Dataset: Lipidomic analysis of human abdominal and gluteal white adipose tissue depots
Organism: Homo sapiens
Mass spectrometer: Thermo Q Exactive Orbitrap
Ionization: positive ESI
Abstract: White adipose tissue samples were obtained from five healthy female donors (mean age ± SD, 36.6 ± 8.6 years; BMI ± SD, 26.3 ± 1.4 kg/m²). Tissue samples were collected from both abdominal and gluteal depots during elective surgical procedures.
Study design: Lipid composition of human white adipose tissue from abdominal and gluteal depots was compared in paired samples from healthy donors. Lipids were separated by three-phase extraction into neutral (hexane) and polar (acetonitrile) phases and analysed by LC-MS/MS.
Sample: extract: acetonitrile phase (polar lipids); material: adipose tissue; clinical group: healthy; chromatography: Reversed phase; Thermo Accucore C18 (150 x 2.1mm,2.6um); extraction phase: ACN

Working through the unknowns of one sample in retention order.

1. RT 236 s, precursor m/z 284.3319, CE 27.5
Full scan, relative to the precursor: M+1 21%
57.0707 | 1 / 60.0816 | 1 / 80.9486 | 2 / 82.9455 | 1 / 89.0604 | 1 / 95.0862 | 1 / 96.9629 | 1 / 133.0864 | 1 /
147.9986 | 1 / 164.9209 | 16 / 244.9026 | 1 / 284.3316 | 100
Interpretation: Best ion formula, uncertain: C19H42N+. The call may need more than this one scan.

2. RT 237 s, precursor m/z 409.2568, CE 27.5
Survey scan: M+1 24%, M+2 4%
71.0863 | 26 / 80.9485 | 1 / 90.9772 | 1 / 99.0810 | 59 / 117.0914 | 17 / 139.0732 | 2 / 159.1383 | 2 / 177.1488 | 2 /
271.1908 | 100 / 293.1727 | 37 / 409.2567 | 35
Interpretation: [M+Na]+ of C21H38O6, probably Tricaproin (C6:0), CCCCCC(=O)OCC(COC(=O)CCCCC)OC(=O)CCCCC. Class: Glycerolipids.
Ranked candidates for C21H38O6 [M+Na]+: Tricaproin (C6:0), CCCCCC(=O)OCC(COC(=O)CCCCC)OC(=O)CCCCC 71%; 2,3-bis(2-methylpentanoyloxy)propyl 2-methylpentanoate, CCCC(C)C(=O)OCC(COC(=O)C(C)CCC)OC(=O)C(C)CCC 4%; 2,3-bis(2-ethylbutanoyloxy)propyl 2-ethylbutanoate, CCC(CC)C(=O)OCC(COC(=O)C(CC)CC)OC(=O)C(CC)CC 4%; something else 21%
Peaks: 71.0863 C5H11+; 99.0810 C6H11O+; 117.0914 C6H13O2+; 271.1908 C15H27O4+; 293.1727 C15H26NaO4+; 409.2567 C21H38NaO6+ precursor

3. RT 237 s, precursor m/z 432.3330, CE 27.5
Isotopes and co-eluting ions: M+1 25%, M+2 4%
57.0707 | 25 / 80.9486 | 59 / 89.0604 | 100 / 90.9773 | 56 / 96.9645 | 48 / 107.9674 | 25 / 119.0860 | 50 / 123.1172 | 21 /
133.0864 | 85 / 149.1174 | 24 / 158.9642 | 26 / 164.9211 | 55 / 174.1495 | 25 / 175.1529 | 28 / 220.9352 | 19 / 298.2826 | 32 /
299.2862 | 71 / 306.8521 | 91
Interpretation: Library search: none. No formula scored well. By mass alone: 174.1495 C9H20NO2+, 149.1174 C7H17O3+, 133.0864 C6H13O3+, 123.1172 C9H15+, 119.0860 C9H11+, 89.0604 C4H9O2+. Possible markers: 133.0864 (polyethylene glycol unit), 89.0604 (polyethylene glycol unit).

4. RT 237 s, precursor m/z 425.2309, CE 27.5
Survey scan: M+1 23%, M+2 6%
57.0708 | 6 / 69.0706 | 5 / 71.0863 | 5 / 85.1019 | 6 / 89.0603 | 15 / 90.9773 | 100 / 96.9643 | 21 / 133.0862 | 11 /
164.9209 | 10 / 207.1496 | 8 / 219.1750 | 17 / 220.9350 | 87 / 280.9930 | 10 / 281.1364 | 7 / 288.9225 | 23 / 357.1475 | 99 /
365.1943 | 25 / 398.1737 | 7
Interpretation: Composition C21H38KO6+; not identified further. This ion alone may not settle the call. Some main peaks are unassigned, so the spectrum may be mixed.

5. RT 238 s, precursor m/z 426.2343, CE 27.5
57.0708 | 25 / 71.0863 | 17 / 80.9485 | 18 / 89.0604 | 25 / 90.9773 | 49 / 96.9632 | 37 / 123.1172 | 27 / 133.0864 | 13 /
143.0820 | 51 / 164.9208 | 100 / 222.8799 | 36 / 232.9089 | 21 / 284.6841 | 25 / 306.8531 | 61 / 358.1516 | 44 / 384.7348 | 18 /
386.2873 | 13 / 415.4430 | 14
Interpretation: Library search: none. No formula scored well. By mass alone: 143.0820 C6H11N2O2+, 133.0864 C6H13O3+, 123.1172 C9H15+, 89.0604 C4H9O2+. Possible markers: 89.0604 (polyethylene glycol unit).

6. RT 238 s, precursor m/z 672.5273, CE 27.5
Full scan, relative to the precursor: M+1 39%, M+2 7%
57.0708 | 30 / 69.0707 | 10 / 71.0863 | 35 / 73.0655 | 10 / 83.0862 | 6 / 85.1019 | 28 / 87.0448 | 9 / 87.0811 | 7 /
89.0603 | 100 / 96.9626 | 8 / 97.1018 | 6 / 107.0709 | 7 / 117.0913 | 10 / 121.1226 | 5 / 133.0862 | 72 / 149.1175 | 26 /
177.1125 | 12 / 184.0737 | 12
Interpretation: [M+NH4]+ of C34H70O11; a weak lead is CCCCCCCCCCCCCCOCCOCCOCCOCCOCCOCCOCCOCCOCCOCCO or something close to it. Class: Organooxygen compounds.
Ranked candidates for C34H70O11 [M+NH4]+: CCCCCCCCCCCCCCOCCOCCOCCOCCOCCOCCOCCOCCOCCOCCO 58%; something else 42%
Peaks: 57.0708 C4H9+; 69.0707 C5H9+; 71.0863 C5H11+; 73.0655 C4H9O+; 83.0862 C6H11+; 85.1019 C6H13+; 87.0448 C4H7O2+; 87.0811 C5H11O+; 89.0603 C4H9O2+; 97.1018 C7H13+; 107.0709 C4H11O3+; 117.0913 C6H13O2+; 133.0862 C6H13O3+; 149.1175 C7H17O3+; 177.1125 C8H17O4+; 184.0737 C9H12O4+•

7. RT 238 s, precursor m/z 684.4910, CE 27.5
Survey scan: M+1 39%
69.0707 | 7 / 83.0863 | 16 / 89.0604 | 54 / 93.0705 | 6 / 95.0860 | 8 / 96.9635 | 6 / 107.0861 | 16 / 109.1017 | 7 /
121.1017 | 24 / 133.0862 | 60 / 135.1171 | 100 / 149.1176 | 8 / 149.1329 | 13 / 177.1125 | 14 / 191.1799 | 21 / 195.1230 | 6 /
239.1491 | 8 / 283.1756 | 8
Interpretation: C34H70NO12+; most likely C34H66O12 as [M+NH4]+. No structure assigned.
Ranked candidates for C34H66O12 [M+NH4]+: CC(C)CC(C)(C#CC(C)(CC(C)C)OCCOCCOCCOCCOCCO)OCCOCCOCCOCCOCCO 35%; something else 65%
Peaks: 69.0707 C5H9+; 83.0863 C6H11+; 89.0604 C4H9O2+; 93.0705 C7H9+; 95.0860 C7H11+; 107.0861 C8H11+; 109.1017 C8H13+; 121.1017 C9H13+; 133.0862 C6H13O3+; 135.1171 C10H15+; 149.1176 C7H17O3+; 149.1329 C11H17+; 177.1125 C8H17O4+; 191.1799 C14H23+; 195.1230 C8H19O5+; 239.1491 C10H23O6+; 283.1756 C12H27O7+

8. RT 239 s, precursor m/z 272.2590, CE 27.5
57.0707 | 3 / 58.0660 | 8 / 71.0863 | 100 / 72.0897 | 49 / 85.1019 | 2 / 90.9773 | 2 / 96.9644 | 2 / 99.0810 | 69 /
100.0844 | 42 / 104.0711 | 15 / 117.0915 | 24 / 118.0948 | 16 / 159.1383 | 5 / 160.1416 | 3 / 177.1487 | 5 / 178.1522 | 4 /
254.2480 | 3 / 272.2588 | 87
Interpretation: [M+H]+ of C16H33NO2; a weak lead is 2-(Dodecyldimethylammonio)acetate, CCCCCCCCCCCC[N+](C)(C)CC(=O)[O-] or something close to it. Class: Carboxylic acids and derivatives. The spectrum may be mixed.
Ranked candidates for C16H33NO2 [M+H]+: 2-(Dodecyldimethylammonio)acetate, CCCCCCCCCCCC[N+](C)(C)CC(=O)[O-] 57%; something else 43%
Peaks: 58.0660 C3H8N+; 71.0863 C5H11+; 99.0810 C6H11O+; 104.0711 C4H10NO2+; 117.0915 C6H13O2+; 159.1383 C9H19O2+; 272.2588 C16H34NO2+ precursor

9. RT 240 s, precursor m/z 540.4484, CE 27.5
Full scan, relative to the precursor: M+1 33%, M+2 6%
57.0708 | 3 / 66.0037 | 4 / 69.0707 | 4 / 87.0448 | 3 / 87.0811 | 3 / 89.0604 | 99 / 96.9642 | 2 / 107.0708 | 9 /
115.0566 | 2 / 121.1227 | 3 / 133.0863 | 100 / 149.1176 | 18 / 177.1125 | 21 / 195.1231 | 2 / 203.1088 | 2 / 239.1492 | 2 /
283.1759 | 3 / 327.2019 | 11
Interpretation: [M+NH4]+ of C28H58O8; a weak lead is CCCCCCCCCCCCCCOCCOCCOCCOCCOCCOCCOCCO or something close to it. Class: Organooxygen compounds.
Ranked candidates for C28H58O8 [M+NH4]+: CCCCCCCCCCCCCCOCCOCCOCCOCCOCCOCCOCCO 58%; something else 42%
Peaks: 107.0708 C4H11O3+; 149.1176 C7H17O3+; 327.2019 C14H31O8+

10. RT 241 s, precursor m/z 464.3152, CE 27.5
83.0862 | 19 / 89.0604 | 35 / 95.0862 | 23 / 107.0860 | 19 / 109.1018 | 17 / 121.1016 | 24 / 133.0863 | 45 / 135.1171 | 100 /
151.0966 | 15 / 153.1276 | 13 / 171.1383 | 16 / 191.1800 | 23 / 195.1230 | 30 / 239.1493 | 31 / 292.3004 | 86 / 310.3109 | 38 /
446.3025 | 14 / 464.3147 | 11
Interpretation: Best ion formula, uncertain: C23H47NO6P+. The call may need more than this one scan. The spectrum may be mixed.
Peaks: 83.0862 C6H11+; 95.0862 C7H11+; 107.0860 C8H11+; 109.1018 C8H13+; 121.1016 C9H13+; 135.1171 C10H15+; 153.1276 C10H17O+; 171.1383 C10H19O2+; 191.1800 C14H23+; 292.3004 C20H38N+; 310.3109 C20H40NO+; 464.3147 C23H47NO6P+ precursor

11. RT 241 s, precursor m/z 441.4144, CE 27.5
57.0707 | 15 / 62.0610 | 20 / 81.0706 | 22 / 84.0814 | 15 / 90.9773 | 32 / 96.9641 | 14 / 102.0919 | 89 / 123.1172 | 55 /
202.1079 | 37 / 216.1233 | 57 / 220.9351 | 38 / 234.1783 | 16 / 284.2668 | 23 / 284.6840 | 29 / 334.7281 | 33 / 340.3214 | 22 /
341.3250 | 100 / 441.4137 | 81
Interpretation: Best ion formula, uncertain: C27H54NO3+. The selected precursor is its M+1 isotope peak. The spectrum may be mixed.

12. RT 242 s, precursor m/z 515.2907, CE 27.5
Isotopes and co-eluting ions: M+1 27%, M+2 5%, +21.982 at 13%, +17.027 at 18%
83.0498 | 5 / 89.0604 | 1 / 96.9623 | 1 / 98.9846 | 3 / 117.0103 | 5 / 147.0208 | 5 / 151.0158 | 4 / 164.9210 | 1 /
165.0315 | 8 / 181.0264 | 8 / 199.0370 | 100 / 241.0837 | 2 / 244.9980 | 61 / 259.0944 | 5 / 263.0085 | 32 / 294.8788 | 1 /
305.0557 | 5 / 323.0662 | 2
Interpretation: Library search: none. Formula candidates: C23H49O8P2+ 0.57. If right, neutral C23H48O8P2, [M+H]+. Assuming C23H49O8P2+: main product ions: 305.0557 C8H19O8P2+, 263.0085 C5H13O8P2+, 244.9980 C5H11O7P2+, 181.0264 C5H10O5P+, 165.0315 C5H10O4P+, 147.0208 C5H8O3P+, 83.0498 C5H7O+.

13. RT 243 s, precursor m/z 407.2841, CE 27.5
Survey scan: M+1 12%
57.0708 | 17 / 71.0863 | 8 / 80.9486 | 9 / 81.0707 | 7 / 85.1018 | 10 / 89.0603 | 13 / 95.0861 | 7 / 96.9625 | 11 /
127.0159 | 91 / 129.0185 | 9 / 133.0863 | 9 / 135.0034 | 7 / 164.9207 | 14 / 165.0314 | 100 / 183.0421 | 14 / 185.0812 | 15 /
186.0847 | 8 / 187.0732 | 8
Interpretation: Composition C20H40NO7+; not identified further. The selected precursor is its M+1 isotope peak.

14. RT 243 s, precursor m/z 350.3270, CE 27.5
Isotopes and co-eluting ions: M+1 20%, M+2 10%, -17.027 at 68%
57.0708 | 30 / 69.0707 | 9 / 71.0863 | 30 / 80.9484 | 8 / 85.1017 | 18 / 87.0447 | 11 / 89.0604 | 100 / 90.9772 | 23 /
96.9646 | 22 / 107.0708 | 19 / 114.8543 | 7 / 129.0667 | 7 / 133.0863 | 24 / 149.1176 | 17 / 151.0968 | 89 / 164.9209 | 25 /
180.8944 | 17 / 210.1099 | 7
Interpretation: C19H44NO4+; most likely C19H40O4 as [M+NH4]+. No structure assigned. Class: Organooxygen compounds.
Ranked candidates for C19H40O4 [M+NH4]+: 2-[2-(2-tridecoxyethoxy)ethoxy]ethanol, CCCCCCCCCCCCCOCCOCCOCCO 49%; 2-[2-(2-tridecan-2-yloxyethoxy)ethoxy]ethanol, CCCCCCCCCCCC(C)OCCOCCOCCO 5%; something else 46%
Peaks: 57.0708 C4H9+; 69.0707 C5H9+; 71.0863 C5H11+; 85.1017 C6H13+; 87.0447 C4H7O2+; 107.0708 C4H11O3+; 149.1176 C7H17O3+; 151.0968 C6H15O4+

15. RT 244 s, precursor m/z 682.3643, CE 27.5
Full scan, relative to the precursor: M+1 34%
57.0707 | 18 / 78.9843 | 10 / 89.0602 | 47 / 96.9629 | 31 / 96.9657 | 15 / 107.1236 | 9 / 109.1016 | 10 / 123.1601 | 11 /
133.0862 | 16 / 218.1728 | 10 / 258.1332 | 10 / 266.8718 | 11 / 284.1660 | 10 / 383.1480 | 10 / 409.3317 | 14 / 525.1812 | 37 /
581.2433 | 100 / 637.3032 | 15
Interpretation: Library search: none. No formula scored well. By mass alone: 133.0862 C6H13O3+, 109.1016 C8H13+, 89.0602 C4H9O2+. Possible markers: 133.0862 (polyethylene glycol unit), 89.0602 (polyethylene glycol unit).
